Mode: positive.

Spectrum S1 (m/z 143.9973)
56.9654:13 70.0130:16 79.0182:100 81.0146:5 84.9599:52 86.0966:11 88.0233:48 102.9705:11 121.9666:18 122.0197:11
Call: Small ions: 79.0182 C5H3O+. RT 39 s.

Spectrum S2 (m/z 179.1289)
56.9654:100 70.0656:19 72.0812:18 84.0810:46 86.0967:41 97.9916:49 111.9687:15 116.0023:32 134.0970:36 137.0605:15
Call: Small ions: 134.0970 C9H12N+, 86.0967 C5H12N+, 84.0810 C5H10N+, 72.0812 C4H10N+, 70.0656 C4H8N+. Commonly read as 86.0967 (leucine or isoleucine immonium), 84.0810 (lysine or pipecolate immonium), 70.0656 (proline immonium), though other structures fit. RT 34 s.

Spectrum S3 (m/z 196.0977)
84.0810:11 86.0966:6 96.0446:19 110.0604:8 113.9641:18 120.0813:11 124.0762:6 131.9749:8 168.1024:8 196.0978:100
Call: C10H14NO3+; most likely C10H13NO3 as [M+H]+. No structure assigned. RT 35 s.
Assigned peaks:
- m/z 196.0978 precursor
- m/z 168.1024 C9H14NO2+ (loss of CO)
- m/z 124.0762 C7H10NO+ (loss of C3H4O2)
- m/z 120.0813 C8H10N+ (loss of C2H4O3)
- m/z 110.0604 C6H8NO+ (loss of C4H6O2)
- m/z 96.0446 C5H6NO+ (loss of C5H8O2)
- m/z 84.0810 C5H10N+ (loss of C5H4O3)

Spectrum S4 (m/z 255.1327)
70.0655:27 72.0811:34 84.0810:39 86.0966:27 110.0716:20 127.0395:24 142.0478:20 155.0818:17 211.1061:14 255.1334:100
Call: C10H20N2NaO4+; most likely C10H20N2O4 as [M+Na]+. No structure assigned. Class: Carboxylic acids and derivatives. This scan alone may not settle the call. RT 40 s.
Assigned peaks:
- m/z 255.1334 precursor
- m/z 211.1061 C8H16N2NaO3+ (loss of C2H4O)
- m/z 155.0818 C7H11N2O2+ (loss of C3H9NaO2)
- m/z 142.0478 C4H9NNaO3+ (loss of C6H11NO)
- m/z 127.0395 C6H7O3+ (loss of C4H13N2NaO)
- m/z 86.0966 C5H12N+ (loss of C5H8NNaO4)
- m/z 84.0810 C5H10N+ (loss of C5H10NNaO4)
- m/z 72.0811 C4H10N+ (loss of C6H10NNaO4)
- m/z 70.0655 C4H8N+ (loss of C6H12NNaO4)

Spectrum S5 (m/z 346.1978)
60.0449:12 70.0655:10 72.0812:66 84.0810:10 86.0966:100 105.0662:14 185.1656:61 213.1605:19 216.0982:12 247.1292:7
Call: C15H28N3O6+; most likely C15H27N3O6 as [M+H]+. No structure assigned. Class: Polypeptides. RT 40 s.
Possible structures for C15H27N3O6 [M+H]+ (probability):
- 0.11 Val-Leu-Asp, CC(C)CC(NC(=O)C(N)C(C)C)C(=O)NC(CC(=O)O)C(=O)O
- 0.05 Val-Ile-Asp, CCC(C)C(NC(=O)C(N)C(C)C)C(=O)NC(CC(=O)O)C(=O)O
- 0.03 Leu-Val-Asp, CC(C)CC(N)C(=O)NC(C(=O)NC(CC(=O)O)C(=O)O)C(C)C
- 0.81 something else
Assigned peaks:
- m/z 247.1292 C10H19N2O5+ (loss of C5H9NO)
- m/z 216.0982 C8H14N3O4+ (loss of C7H14O2)
- m/z 213.1605 C11H21N2O2+ (loss of C4H7NO4)
- m/z 185.1656 C10H21N2O+ (loss of C5H7NO5)
- m/z 105.0662 C3H9N2O2+
- m/z 86.0966 C5H12N+
- m/z 84.0810 C5H10N+
- m/z 72.0812 C4H10N+
- m/z 70.0655 C4H8N+
- m/z 60.0449 C2H6NO+

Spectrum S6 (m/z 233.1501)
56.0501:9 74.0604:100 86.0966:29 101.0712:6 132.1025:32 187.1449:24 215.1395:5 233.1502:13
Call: C10H21N2O4+; most likely C10H20N2O4 as [M+H]+. No structure assigned. Class: Carboxylic acids and derivatives. RT 35 s.
Possible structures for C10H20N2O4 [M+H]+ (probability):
- 0.30 Threonylleucine, CC(C)CC(NC(=O)C(N)C(C)O)C(=O)O
- 0.10 Thr-Ile, CCC(C)C(NC(=O)C(N)C(C)O)C(=O)O
- 0.60 something else
Assigned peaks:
- m/z 233.1502 precursor
- m/z 215.1395 C10H19N2O3+ (loss of H2O)
- m/z 187.1449 C9H19N2O2+ (loss of CH2O2)
- m/z 132.1025 C6H14NO2+ (loss of C4H7NO2)
- m/z 101.0712 C4H9N2O+ (loss of C6H12O3)
- m/z 86.0966 C5H12N+ (loss of C5H9NO4)
- m/z 74.0604 C3H8NO+ (loss of C7H13NO3)
- m/z 56.0501 C3H6N+ (loss of C7H15NO4)

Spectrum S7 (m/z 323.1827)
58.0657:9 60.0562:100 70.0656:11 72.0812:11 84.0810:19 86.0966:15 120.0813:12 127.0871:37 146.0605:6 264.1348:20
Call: Candidate ion formulas, none certain: C14H23N6O3+ (score 0.10, explains 100%). Small ions: 127.0871 C6H11N2O+, 120.0813 C8H10N+, 86.0966 C5H12N+, 84.0810 C5H10N+, 72.0812 C4H10N+, 70.0656 C4H8N+, 58.0657 C3H8N+. Commonly read as 86.0966 (leucine or isoleucine immonium), 84.0810 (lysine or pipecolate immonium), though other structures fit. RT 41 s.

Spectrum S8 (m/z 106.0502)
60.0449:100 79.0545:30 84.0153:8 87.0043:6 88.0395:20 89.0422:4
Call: [M+H]+ of C3H7NO3, probably SERINE, NC(CO)C(=O)O. Class: Carboxylic acids and derivatives. RT 39 s.
Possible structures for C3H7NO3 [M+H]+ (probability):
- 0.84 SERINE, NC(CO)C(=O)O
- 0.16 something else
Assigned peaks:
- m/z 88.0395 C3H6NO2+ (loss of H2O)
- m/z 60.0449 C2H6NO+ (loss of CH2O2)

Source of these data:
Species: Mus musculus
MS platform: Q-Exactive
Preparation in this study: Fecal extracts analysed on Vanquish UHPLC with Q Exactive MS, Kinetex C18 column (50x2 mm, 1.7 um); features detected with MZmine 4.2 and feature-based molecular networking.
Study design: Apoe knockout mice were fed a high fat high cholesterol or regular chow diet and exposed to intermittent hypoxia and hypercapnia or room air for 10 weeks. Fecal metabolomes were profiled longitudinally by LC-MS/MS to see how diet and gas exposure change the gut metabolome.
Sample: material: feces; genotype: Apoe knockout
Project: ApoEKO IHC mousegut
